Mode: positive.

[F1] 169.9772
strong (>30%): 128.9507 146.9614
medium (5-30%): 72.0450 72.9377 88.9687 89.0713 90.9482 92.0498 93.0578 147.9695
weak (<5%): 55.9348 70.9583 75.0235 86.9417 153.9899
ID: Reads as inorganic or metal-containing ion. Estimated probability 0.80. Eluted at 8.4 min.

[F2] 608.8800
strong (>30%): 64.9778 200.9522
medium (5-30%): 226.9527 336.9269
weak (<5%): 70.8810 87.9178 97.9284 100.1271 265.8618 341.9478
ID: Reads as inorganic or metal-containing ion. Estimated probability 0.80. Eluted at 8.9 min.

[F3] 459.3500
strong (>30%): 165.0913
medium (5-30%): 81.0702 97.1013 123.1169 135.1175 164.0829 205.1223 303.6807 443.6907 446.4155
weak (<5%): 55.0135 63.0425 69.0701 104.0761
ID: Fragments with one fitting formula: 135.1175 C10H15+, 123.1169 C9H15+, 97.1013 C7H13+, 81.0702 C6H9+. Candidate ion formulas, none certain: C26H51O4S+ (68% of fragment height). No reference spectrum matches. Eluted at 8.5 min.

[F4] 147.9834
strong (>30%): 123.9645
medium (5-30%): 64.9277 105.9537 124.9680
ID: Reads as inorganic or metal-containing ion. Estimated probability 0.80. Eluted at 8.7 min.

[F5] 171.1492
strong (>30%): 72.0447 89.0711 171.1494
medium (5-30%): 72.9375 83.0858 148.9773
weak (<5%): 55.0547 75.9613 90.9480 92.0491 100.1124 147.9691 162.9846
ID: [M+H]+ of C9H18N2O; best candidate, uncertain: 3-Cyclohexyl-1,1-dimethylurea, CN(C)C(=O)NC1CCCCC1. Estimated probability 0.59. Eluted at 8.7 min.
Assigned peaks: 171.1494: precursor; 89.0711: C3H9N2O+ (loss of C6H10); 83.0858: C6H11+ (loss of C3H8N2O); 72.0447: C3H6NO+ (loss of C6H13N); 55.0547: C4H7+
Ranked candidates for C9H18N2O [M+H]+: 3-Cyclohexyl-1,1-dimethylurea, CN(C)C(=O)NC1CCCCC1: 0.59; other: 0.41

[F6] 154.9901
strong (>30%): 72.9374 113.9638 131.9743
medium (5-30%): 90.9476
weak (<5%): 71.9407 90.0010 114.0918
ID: Reads as inorganic or metal-containing ion. Estimated probability 0.80. Eluted at 8.8 min.

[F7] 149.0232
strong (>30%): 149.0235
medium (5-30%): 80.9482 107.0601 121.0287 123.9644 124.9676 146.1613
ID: Ion formula C8H5O3+; adduct and structure open. Eluted at 8.5 min.

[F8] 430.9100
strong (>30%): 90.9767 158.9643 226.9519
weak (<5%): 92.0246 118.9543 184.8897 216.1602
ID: Reads as inorganic or metal-containing ion. Estimated probability 0.80. Eluted at 8.7 min.

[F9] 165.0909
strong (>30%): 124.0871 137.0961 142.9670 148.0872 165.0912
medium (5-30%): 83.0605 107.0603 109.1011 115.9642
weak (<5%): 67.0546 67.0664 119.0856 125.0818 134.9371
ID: Ion formula C10H13O2+; adduct and structure open. Eluted at 8.5 min.

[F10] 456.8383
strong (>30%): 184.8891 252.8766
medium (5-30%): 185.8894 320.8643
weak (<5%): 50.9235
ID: Reads as inorganic or metal-containing ion. Estimated probability 0.80. Eluted at 9.0 min.

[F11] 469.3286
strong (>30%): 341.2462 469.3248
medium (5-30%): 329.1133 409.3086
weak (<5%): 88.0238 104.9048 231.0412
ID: Precursor loses C2H4O2 to 409.3086. Candidate ion formulas, none certain: C23H50O7P+ (71% of fragment height). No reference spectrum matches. Eluted at 9.0 min.

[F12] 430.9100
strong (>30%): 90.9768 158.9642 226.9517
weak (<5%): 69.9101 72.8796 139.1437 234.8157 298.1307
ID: Reads as inorganic or metal-containing ion. Estimated probability 0.80. Eluted at 9.2 min.

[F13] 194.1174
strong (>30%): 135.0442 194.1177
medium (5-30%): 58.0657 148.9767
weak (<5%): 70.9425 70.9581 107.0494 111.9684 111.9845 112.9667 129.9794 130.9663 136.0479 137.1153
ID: Ion formula C11H16NO2+; adduct and structure open. A better scan would help confirm this. Estimated probability 0.97. Eluted at 8.9 min.
Assigned peaks: 194.1177: precursor; 135.0442: C8H7O2+ (loss of C3H9N); 58.0657: C3H8N+
Ranked candidates for C11H16NO2 [M]+: (4-carboxyphenyl)methyl-trimethylazanium, C[N+](C)(C)Cc1ccc(C(=O)O)cc1: 0.47; other: 0.53

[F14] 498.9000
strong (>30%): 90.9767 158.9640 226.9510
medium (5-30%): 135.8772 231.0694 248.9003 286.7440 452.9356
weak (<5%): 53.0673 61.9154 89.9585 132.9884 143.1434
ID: Reads as salt cluster ion (C7H3O10F6Na6+). Estimated probability 0.96. Eluted at 8.7 min.

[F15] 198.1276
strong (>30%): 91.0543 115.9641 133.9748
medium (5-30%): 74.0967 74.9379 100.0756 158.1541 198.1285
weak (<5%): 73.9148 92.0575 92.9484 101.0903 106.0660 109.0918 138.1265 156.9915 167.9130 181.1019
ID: Ion formula C14H16N+; adduct and structure open. Some main peaks are unassigned, so the spectrum may be mixed. Eluted at 8.9 min.

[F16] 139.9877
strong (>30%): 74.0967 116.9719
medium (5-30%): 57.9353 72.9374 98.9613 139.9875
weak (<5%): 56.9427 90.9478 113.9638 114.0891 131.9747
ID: Reads as inorganic or metal-containing ion. A better scan would help confirm this. Estimated probability 0.78. Eluted at 8.8 min.

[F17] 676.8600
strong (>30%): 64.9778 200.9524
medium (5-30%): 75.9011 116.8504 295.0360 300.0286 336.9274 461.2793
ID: Reads as inorganic or metal-containing ion. Estimated probability 0.80. Eluted at 9.0 min.

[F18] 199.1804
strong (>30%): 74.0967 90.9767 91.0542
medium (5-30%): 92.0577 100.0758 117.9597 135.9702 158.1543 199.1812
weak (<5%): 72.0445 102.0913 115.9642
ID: Ion formula probably C11H23N2O+. Estimated probability 0.61. Eluted at 8.6 min.
Assigned peaks: 199.1812: precursor; 158.1543: C9H20NO+ (loss of C2H3N); 100.0758: C5H10NO+ (loss of C6H13N); 91.0542: C7H7+; 74.0967: C4H12N+
Ranked candidates for C11H22N2O [M+H]+: 3-cyclohexyl-1,1-diethylurea, CCN(CC)C(=O)NC1CCCCC1: 0.49; other: 0.51

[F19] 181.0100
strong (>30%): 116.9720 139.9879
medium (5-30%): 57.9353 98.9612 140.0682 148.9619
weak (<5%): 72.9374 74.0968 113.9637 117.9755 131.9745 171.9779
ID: Reads as inorganic or metal-containing ion. Estimated probability 0.80. Eluted at 8.9 min.

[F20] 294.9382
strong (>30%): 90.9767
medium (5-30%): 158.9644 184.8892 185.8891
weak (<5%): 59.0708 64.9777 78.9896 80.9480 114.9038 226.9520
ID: Reads as inorganic or metal-containing ion. Estimated probability 0.80. Eluted at 8.8 min.

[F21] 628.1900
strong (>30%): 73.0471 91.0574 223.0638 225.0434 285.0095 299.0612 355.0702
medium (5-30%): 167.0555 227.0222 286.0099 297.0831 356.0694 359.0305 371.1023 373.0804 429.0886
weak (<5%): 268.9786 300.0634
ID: Reads as siloxane background ion. Estimated probability 0.95. Eluted at 8.8 min.

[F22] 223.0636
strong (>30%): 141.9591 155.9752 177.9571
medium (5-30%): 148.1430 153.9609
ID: Reads as inorganic or metal-containing ion. A better scan would help confirm this. Estimated probability 0.78. Eluted at 8.8 min.

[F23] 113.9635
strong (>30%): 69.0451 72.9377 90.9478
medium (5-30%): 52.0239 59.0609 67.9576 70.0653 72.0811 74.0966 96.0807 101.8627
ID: Reads as iron adduct ion (FeC2H4NO+). A better scan would help confirm this. Estimated probability 0.95. Eluted at 8.8 min.

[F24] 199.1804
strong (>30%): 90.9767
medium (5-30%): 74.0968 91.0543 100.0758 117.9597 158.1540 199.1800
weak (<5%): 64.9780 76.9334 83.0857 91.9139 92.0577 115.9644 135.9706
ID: Ion formula probably C11H23N2O+. Some main peaks are unassigned, so the spectrum may be mixed. Eluted at 9.1 min.

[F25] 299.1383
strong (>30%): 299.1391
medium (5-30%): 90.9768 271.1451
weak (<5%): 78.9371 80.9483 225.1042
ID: Ion formula probably C17H19N2O3+. A better scan would help confirm this. Eluted at 8.8 min.

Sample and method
Organism: Rattus norvegicus
MS platform: Q Exactive
Preparation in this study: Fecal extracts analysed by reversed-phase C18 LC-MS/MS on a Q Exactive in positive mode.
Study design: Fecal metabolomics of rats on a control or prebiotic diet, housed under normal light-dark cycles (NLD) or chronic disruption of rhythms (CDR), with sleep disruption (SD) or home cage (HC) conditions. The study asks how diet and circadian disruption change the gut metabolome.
Setting: chronic disruption of rhythms
Material: feces
Treatment: prebiotic diet
Title: ONR Primary - Rat - fecal
Tags: ONR, Stool, metabolomics, sleep, GNPS
